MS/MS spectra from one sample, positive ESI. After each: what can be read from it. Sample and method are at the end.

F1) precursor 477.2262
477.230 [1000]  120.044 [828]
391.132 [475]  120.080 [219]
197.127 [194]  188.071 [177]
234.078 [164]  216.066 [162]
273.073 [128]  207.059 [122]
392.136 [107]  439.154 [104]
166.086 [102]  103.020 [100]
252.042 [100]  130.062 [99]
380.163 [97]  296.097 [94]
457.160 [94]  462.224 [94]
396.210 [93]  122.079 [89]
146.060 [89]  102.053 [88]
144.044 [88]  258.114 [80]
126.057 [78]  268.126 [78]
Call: Small ions: 122.079 C4H12NO3+, 102.053 C4H8NO2+. Formula: undetermined. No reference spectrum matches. It comes off at 4.4 min.

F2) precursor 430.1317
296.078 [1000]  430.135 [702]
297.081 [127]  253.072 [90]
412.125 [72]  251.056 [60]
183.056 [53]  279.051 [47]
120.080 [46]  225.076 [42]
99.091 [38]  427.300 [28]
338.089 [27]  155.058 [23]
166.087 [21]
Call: Likely O=c1[nH]c(=O)c2nc(-c3c[nH]c4ccccc34)c(=O)n(CC(O)C(O)C(O)CO)c2[nH]1 (C19H19N5O7, [M+H]+). It comes off at 4.6 min.
Annotated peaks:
120.080 C8H10N+
183.056 C11H7N2O+
412.125 C19H18N5O6+ loss of H2O
430.135 C19H20N5O7+ precursor
Candidates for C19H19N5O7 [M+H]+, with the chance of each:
O=c1[nH]c(=O)c2nc(-c3c[nH]c4ccccc34)c(=O)n(CC(O)C(O)C(O)CO)c2[nH]1 0.73
none of these 0.27

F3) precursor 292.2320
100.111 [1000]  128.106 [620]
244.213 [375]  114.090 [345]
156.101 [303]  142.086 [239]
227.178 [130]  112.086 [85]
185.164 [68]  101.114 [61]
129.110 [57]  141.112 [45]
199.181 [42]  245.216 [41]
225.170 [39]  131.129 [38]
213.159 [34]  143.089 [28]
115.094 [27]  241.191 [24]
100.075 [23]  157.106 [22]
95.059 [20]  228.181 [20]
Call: Small ions: 100.111 C6H14N+. Formula: undetermined. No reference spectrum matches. It comes off at 4.8 min.

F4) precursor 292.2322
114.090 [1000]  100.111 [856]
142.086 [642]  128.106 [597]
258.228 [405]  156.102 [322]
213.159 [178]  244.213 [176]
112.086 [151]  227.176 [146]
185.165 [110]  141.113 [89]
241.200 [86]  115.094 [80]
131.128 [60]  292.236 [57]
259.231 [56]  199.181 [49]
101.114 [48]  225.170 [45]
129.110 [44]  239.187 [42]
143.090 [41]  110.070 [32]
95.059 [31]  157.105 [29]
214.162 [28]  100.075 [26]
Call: Small ions: 131.128 C5H15N4+, 100.111 C6H14N+. Formula candidates: C12H30N5O3+ (score 0.09, explains 89%). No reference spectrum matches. It comes off at 5.0 min.

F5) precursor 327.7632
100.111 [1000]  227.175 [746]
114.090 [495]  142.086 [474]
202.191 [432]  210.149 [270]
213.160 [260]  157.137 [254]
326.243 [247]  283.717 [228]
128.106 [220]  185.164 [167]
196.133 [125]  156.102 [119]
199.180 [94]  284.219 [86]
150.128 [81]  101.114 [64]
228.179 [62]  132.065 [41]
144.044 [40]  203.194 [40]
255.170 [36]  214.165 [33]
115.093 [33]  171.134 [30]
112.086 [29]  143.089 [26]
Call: Small ions: 100.111 C6H14N+. Formula: undetermined. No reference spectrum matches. It comes off at 5.3 min.

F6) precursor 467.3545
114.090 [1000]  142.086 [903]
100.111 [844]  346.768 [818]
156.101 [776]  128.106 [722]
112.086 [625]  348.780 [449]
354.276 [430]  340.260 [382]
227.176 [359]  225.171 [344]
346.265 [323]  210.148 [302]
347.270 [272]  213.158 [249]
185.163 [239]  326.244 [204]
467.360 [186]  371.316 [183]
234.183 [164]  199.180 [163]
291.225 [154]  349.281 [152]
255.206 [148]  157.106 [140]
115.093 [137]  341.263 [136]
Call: Small ions: 100.111 C6H14N+. Formula: undetermined. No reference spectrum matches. It comes off at 5.5 min.

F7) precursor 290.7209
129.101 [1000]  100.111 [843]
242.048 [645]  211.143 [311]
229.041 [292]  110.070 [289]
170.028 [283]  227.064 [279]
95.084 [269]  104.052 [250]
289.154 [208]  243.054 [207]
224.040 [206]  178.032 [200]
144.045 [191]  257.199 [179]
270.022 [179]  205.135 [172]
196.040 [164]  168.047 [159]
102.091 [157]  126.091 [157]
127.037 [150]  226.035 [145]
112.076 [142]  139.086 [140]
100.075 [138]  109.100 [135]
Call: Formula: undetermined. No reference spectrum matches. It comes off at 5.5 min.

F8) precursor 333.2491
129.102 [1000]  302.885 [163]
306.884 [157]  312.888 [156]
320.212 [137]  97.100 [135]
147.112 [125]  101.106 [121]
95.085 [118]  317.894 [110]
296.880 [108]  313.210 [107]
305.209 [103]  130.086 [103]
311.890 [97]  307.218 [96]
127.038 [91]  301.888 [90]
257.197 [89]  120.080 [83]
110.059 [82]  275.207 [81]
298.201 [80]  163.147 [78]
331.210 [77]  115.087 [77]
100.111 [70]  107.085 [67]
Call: Small ions: 115.087 C5H11N2O+, 101.106 C5H13N2+, 100.111 C6H14N+, 97.100 C7H13+. Formula: undetermined. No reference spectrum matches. It comes off at 5.8 min.

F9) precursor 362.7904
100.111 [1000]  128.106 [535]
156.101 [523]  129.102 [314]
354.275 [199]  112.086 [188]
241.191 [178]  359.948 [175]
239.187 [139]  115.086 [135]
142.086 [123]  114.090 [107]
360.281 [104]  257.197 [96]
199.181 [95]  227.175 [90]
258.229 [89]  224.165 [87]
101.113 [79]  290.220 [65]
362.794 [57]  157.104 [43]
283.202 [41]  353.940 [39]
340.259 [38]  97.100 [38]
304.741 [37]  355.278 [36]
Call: Small ions: 115.086 C5H11N2O+, 100.111 C6H14N+. Formula: undetermined. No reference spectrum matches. It comes off at 6.0 min.

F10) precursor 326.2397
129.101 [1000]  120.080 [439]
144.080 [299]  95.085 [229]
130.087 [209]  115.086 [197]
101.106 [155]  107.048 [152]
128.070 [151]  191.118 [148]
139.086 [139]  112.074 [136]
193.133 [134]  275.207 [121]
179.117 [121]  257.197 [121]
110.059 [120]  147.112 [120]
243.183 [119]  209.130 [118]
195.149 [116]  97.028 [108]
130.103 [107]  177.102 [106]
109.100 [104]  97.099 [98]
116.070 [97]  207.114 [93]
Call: Small ions: 116.070 C5H10NO2+, 115.086 C5H11N2O+, 101.106 C5H13N2+, 97.099 C7H13+. Formula candidates: C17H32N3O3+ (score 0.09, explains 92%). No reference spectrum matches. It comes off at 6.0 min.

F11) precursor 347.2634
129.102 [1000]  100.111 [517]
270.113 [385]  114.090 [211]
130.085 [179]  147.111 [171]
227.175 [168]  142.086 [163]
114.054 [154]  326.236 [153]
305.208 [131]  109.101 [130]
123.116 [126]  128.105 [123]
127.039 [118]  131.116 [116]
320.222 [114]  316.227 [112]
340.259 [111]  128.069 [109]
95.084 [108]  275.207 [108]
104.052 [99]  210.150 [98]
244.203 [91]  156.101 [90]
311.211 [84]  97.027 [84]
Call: Small ions: 100.111 C6H14N+. Formula: undetermined. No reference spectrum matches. It comes off at 6.2 min.

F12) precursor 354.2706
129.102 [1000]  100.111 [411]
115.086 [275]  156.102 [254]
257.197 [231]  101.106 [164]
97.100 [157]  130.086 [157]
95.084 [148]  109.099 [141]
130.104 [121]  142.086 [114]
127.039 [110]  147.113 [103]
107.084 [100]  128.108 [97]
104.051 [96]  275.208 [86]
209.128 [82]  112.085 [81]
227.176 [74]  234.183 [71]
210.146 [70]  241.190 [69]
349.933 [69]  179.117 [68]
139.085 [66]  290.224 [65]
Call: Small ions: 115.086 C5H11N2O+, 101.106 C5H13N2+, 100.111 C6H14N+, 97.100 C7H13+. Formula candidates: C19H36N3O3+ (score 0.10, explains 88%). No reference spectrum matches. It comes off at 6.3 min.

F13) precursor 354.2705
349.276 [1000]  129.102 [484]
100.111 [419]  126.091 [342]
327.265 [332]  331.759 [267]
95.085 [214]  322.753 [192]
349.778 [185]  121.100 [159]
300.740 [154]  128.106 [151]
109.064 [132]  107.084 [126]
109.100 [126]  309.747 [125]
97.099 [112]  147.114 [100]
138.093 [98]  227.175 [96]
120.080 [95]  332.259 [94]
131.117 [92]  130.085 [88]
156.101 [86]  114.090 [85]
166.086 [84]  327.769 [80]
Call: Small ions: 100.111 C6H14N+, 97.099 C7H13+. Formula: undetermined. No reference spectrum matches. It comes off at 6.5 min.

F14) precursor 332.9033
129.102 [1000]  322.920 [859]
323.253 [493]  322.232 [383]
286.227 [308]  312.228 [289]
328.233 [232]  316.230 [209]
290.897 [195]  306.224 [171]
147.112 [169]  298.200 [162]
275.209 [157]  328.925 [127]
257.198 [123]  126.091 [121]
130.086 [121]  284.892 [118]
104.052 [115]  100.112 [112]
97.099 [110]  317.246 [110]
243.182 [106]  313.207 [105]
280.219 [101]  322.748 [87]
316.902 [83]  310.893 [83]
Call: Small ions: 100.112 C6H14N+, 97.099 C7H13+. Formula: undetermined. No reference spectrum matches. It comes off at 6.6 min.

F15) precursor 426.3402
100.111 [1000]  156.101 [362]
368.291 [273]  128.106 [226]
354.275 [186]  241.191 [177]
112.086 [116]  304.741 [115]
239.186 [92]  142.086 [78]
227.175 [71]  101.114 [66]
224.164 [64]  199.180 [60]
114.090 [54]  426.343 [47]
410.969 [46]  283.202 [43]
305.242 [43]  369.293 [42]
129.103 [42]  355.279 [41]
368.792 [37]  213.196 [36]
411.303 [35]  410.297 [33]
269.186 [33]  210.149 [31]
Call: Small ions: 100.111 C6H14N+. Formula: undetermined. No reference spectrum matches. It comes off at 6.7 min.

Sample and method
Organism or sample type: Photorhabdus or Xenorhabdus
Instrument: impact
Preparation in this study: Bacterial cultures grown in two media, extracted with methanol, analysed by LC-MS/MS on a Bruker impact qTOF.
Sample: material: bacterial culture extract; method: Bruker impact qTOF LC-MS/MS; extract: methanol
Dataset: PhotoXeno Thai screen
Tags: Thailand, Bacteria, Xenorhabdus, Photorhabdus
